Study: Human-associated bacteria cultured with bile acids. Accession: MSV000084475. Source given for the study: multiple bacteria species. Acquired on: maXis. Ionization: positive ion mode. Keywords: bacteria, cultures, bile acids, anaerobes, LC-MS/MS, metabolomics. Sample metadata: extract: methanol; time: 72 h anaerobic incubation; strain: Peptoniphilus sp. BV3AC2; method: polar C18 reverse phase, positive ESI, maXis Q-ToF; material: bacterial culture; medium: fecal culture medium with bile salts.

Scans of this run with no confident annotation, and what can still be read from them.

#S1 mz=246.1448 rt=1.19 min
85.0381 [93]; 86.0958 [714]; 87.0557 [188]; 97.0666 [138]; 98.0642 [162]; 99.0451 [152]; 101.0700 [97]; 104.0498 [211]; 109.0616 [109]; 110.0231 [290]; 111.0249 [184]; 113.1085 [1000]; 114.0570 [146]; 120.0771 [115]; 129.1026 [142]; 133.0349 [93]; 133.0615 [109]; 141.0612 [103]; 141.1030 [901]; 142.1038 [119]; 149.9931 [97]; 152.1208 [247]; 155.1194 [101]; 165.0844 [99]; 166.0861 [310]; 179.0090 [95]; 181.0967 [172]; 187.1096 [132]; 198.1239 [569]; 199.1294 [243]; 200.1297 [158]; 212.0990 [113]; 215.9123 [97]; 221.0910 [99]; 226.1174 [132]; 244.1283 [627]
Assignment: Ion C10H20N3O4+, likely [M+H]+ of C10H19N3O4; structure open. A better scan would help confirm this. Confidence 0.90.
Candidates for C10H19N3O4 [M+H]+, with the chance of each: 0.45 Asn-Leu, CC(C)CC(NC(=O)C(N)CC(N)=O)C(=O)O; 0.55 other
Fragment ions: m/z 198.1239 C9H16N3O2+ (loss of CH4O2); m/z 181.0967 C9H13N2O2+ (loss of CH7NO2); m/z 166.0861 C9H12NO2+ (loss of CH8N2O2); m/z 141.1030 C7H13N2O+; m/z 133.0615 C4H9N2O3+; m/z 129.1026 C6H13N2O+; m/z 120.0771 C3H10N3O2+; m/z 110.0231 C5H4NO2+; m/z 109.0616 C2H9N2O3+; m/z 104.0498 C7H6N+; m/z 101.0700 C4H9N2O+; m/z 99.0451 C5H7O2+; m/z 87.0557 C3H7N2O+; m/z 86.0958 C5H12N+

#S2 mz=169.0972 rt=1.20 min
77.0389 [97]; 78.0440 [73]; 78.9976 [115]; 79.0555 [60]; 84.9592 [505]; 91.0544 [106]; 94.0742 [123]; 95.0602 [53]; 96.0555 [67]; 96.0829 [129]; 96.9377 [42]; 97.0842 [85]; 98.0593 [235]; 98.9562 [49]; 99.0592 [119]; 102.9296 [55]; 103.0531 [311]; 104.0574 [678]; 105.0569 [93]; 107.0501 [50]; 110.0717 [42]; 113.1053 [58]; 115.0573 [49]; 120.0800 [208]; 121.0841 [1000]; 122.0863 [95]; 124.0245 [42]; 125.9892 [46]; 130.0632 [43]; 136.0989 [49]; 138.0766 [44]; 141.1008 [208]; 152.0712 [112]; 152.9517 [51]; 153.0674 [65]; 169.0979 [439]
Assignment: Ion formula probably C8H13N2O2+.

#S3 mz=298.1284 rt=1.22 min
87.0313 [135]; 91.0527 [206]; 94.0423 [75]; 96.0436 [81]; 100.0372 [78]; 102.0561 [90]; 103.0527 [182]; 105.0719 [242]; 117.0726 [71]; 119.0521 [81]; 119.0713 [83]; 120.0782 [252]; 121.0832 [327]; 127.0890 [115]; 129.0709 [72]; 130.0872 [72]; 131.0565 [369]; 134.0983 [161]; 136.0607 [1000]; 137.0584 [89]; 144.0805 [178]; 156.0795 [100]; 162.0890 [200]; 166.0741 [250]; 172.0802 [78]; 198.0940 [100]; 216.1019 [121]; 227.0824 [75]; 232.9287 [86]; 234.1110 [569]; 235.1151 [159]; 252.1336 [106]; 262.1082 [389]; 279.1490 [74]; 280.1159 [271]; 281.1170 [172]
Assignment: Ion C14H20NO6+, likely [M+H]+ of C14H19NO6; structure open. A better scan would help confirm this. Confidence 0.90.
Candidates for C14H19NO6 [M+H]+, with the chance of each: 0.16 O=C(O)C(Cc1ccccc1)NCC(=O)C(O)C(O)CO; 0.12 O=C(O)C(Cc1ccccc1)NCC1(O)OCC(O)C1O; 0.72 other
Fragment ions: m/z 262.1082 C14H16NO4+ (loss of 2 H2O); m/z 216.1019 C13H14NO2+ (loss of CH6O4); m/z 144.0805 C10H10N+; m/z 136.0607 C4H10NO4+; m/z 130.0872 C6H12NO2+; m/z 96.0436 C5H6NO+

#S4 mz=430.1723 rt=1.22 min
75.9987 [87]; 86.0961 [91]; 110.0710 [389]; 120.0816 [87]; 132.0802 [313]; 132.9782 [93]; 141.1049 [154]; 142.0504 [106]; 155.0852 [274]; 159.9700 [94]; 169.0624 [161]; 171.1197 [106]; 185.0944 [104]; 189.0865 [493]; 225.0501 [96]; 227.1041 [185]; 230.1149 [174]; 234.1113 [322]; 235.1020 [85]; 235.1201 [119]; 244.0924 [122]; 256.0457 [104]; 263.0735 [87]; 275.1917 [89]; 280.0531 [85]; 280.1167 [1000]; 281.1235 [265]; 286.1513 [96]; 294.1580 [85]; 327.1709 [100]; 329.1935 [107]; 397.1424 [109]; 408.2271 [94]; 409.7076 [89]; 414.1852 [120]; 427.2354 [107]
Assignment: Ion C19H28NO10+, likely [M+H]+ of C19H27NO10; structure open. A better scan would help confirm this. Confidence 0.84.
Fragment ions: m/z 281.1235 C11H21O8+; m/z 280.1167 C14H18NO5+; m/z 256.0457 C10H10NO7+; m/z 235.1201 C13H17NO3+•; m/z 234.1113 C13H16NO3+; m/z 155.0852 C12H11+; m/z 142.0504 C6H8NO3+; m/z 132.0802 C9H10N+; m/z 120.0816 C8H10N+; m/z 86.0961 C5H12N+

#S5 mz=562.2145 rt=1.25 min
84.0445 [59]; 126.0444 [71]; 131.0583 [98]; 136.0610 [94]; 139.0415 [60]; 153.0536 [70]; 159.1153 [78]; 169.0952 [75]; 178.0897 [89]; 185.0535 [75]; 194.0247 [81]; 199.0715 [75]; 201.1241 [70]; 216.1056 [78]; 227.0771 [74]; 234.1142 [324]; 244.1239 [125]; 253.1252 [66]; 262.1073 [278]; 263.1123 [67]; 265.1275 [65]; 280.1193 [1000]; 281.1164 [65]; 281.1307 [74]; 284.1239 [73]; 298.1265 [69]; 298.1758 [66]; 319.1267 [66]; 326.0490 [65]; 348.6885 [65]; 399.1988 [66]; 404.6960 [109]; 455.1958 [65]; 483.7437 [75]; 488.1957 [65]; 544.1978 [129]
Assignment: Ion formula probably C24H36NO14+. A better scan would help confirm this. Confidence 0.71.
Fragment ions: m/z 326.0490 C13H12NO9+; m/z 281.1164 C18H17O3+; m/z 280.1193 C14H18NO5+; m/z 265.1275 C11H21O7+; m/z 262.1073 C14H16NO4+; m/z 244.1239 C19H16+•; m/z 227.0771 C7H15O8+; m/z 136.0610 C4H10NO4+; m/z 84.0445 C4H6NO+

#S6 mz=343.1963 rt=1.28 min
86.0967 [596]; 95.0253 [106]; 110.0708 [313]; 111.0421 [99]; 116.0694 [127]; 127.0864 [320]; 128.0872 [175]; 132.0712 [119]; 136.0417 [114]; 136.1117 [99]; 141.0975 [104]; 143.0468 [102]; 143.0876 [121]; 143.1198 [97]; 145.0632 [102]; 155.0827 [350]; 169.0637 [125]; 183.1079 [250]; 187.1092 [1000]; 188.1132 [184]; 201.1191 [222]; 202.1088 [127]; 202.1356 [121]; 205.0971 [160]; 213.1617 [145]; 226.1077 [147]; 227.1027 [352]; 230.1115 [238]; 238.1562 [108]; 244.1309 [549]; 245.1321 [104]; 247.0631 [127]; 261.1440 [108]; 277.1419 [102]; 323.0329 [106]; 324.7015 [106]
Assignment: Ion formula probably C15H27N4O5+. A better scan would help confirm this.

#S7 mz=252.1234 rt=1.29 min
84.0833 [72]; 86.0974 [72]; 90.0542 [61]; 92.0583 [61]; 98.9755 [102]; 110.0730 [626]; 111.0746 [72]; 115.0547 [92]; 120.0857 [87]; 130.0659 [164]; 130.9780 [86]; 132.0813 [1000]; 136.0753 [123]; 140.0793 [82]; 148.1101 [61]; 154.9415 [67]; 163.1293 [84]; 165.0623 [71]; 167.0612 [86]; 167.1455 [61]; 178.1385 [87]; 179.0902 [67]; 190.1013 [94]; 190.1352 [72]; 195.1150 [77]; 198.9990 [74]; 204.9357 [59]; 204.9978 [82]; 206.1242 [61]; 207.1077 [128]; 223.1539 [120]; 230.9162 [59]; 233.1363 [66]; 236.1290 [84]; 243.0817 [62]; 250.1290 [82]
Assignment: Ion formula probably C13H18NO4+. Confidence 0.61.
Candidates for C13H17NO4 [M+H]+, with the chance of each: 0.15 COC(=O)C=C(C)NC(C(=O)O)C1=CCC=CC1; 0.85 other
Fragment ions: m/z 136.0753 C8H10NO+; m/z 132.0813 C9H10N+; m/z 130.0659 C9H8N+; m/z 115.0547 C9H7+; m/z 90.0542 C3H8NO2+; m/z 86.0974 C5H12N+

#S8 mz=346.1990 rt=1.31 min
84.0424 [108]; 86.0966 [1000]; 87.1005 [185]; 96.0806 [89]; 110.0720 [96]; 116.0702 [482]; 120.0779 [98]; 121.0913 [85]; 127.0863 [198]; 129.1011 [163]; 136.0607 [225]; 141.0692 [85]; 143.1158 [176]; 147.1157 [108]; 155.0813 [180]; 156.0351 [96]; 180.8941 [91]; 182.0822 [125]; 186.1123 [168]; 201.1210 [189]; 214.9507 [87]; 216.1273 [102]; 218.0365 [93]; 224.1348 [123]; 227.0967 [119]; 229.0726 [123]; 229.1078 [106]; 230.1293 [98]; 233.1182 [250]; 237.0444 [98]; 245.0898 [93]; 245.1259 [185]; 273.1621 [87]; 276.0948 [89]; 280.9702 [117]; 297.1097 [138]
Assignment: Ion C15H28N3O6+, likely [M+H]+ of C15H27N3O6; structure open. A better scan would help confirm this. Confidence 0.79.
Fragment ions: m/z 233.1182 C14H17O3+; m/z 230.1293 C13H16N3O+; m/z 229.1078 C11H17O5+; m/z 186.1123 C9H16NO3+; m/z 182.0822 C9H12NO3+; m/z 155.0813 C7H11N2O2+; m/z 141.0692 C11H9+; m/z 136.0607 C4H10NO4+; m/z 127.0863 C6H11N2O+; m/z 116.0702 C5H10NO2+; m/z 110.0720 C5H8N3+; m/z 96.0806 C6H10N+; m/z 86.0966 C5H12N+

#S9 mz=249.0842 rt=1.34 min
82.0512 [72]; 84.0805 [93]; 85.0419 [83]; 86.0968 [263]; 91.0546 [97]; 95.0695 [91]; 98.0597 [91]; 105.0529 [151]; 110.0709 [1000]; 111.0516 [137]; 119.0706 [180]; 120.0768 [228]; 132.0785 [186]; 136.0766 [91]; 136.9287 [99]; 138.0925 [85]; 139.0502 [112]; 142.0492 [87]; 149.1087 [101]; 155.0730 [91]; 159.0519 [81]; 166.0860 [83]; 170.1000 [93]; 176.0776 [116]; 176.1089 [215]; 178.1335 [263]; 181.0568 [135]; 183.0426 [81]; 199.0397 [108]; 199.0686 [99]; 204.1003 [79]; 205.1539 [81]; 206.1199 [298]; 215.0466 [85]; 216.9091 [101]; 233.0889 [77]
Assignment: Ion formula probably C10H14N2NaO4+. A better scan would help confirm this.

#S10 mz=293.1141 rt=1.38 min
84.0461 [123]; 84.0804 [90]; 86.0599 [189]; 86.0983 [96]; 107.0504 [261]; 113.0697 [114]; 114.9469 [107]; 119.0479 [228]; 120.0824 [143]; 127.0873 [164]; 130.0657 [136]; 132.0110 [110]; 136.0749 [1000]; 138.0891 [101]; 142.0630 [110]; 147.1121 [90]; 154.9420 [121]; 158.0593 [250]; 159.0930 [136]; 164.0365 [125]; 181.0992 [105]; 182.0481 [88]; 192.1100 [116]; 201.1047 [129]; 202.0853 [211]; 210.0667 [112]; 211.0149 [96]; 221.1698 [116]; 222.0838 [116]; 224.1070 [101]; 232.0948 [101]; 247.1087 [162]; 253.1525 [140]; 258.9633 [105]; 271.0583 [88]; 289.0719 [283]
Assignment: Ion formula probably C14H17N2O5+.

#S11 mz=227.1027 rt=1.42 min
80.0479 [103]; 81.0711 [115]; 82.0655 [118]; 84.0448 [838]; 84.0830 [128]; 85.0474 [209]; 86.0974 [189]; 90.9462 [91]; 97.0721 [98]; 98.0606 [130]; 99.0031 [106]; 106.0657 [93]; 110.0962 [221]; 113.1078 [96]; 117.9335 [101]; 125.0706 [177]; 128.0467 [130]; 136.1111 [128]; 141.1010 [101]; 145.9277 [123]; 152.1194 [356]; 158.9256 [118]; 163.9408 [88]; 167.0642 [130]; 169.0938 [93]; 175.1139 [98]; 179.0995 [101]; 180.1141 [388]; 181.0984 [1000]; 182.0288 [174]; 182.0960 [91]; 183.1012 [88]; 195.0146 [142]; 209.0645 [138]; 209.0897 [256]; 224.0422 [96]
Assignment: Ion C10H15N2O4+, likely [M+H]+ of C10H14N2O4; structure open.

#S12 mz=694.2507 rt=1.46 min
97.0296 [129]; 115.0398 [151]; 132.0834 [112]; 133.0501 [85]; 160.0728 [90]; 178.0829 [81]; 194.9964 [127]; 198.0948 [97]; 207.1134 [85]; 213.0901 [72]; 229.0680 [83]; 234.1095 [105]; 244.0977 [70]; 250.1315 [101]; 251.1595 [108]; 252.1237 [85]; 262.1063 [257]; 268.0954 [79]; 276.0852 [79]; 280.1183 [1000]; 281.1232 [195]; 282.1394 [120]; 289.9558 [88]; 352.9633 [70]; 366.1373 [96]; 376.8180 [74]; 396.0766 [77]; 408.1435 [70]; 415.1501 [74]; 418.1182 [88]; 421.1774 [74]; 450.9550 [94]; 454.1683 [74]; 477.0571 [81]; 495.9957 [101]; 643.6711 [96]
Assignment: Ion formula probably C29H44NO18+. A better scan would help confirm this. Confidence 0.74.
Fragment ions: m/z 418.1182 C13H24NO14+; m/z 396.0766 C13H18NO13+; m/z 366.1373 C14H24NO10+; m/z 352.9633 C9H5O15+; m/z 282.1394 C22H18+•; m/z 280.1183 C14H18NO5+; m/z 276.0852 C14H14NO5+; m/z 268.0954 C16H14NO3+; m/z 262.1063 C14H16NO4+; m/z 252.1237 C13H18NO4+; m/z 244.0977 C14H14NO3+; m/z 213.0901 C14H13O2+; m/z 133.0501 C5H9O4+; m/z 115.0398 C5H7O3+

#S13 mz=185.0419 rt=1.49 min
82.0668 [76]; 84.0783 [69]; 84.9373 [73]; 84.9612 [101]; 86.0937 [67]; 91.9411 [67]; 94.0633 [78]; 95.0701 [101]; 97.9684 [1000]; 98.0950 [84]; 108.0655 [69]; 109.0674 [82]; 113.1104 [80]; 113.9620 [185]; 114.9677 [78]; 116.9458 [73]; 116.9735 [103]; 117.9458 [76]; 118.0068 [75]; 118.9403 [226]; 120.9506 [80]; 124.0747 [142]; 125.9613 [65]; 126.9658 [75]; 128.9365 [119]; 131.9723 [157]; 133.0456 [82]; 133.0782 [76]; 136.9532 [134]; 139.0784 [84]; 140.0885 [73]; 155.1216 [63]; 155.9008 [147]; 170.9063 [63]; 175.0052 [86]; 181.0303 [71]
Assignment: Ion formula probably C12H9S+. Much of the strong signal is not assigned to this ion.

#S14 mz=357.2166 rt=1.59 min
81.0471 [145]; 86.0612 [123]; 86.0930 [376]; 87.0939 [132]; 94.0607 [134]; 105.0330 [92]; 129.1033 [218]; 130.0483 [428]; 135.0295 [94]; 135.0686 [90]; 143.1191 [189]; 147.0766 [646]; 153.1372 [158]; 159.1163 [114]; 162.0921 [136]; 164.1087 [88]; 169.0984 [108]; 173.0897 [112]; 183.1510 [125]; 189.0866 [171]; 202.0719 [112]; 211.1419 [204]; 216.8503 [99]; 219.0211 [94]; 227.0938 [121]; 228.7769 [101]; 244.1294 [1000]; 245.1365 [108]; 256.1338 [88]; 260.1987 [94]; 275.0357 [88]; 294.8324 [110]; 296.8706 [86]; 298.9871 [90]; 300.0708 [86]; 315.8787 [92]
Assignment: Ion formula probably C21H29N2O3+. A better scan would help confirm this. Much of the strong signal is not assigned to this ion.

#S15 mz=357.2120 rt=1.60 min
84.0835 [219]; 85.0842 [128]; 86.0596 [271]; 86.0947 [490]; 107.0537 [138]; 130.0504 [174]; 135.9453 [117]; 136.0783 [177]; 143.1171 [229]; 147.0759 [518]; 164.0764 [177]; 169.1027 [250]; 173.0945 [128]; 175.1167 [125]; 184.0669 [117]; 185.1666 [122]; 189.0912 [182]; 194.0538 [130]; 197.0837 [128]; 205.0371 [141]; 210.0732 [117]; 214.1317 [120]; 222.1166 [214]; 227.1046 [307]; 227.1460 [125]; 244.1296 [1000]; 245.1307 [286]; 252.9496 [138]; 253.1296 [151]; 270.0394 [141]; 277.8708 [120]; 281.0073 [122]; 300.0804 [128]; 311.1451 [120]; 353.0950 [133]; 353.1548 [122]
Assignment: Ion formula probably C16H29N4O5+. A better scan would help confirm this.

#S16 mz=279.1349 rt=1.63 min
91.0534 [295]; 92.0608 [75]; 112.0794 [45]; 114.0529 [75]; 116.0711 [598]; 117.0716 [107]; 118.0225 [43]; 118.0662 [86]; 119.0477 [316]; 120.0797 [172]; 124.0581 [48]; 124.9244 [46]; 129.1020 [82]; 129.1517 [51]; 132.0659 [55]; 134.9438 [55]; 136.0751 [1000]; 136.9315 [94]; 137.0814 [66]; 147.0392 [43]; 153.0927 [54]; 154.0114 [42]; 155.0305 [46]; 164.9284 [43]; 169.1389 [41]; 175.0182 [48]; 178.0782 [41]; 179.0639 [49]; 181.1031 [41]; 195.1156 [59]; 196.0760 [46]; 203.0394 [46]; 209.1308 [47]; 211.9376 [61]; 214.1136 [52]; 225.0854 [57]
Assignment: Ion C14H19N2O4+, likely [M+H]+ of C14H18N2O4; structure open. A better scan would help confirm this. Confidence 0.84.
Fragment ions: m/z 196.0760 C13H10NO+ (loss of CH9NO3); m/z 147.0392 C4H7N2O4+; m/z 136.0751 C8H10NO+; m/z 132.0659 C5H10NO3+; m/z 129.1020 C6H13N2O+; m/z 116.0711 C5H10NO2+; m/z 91.0534 C7H7+
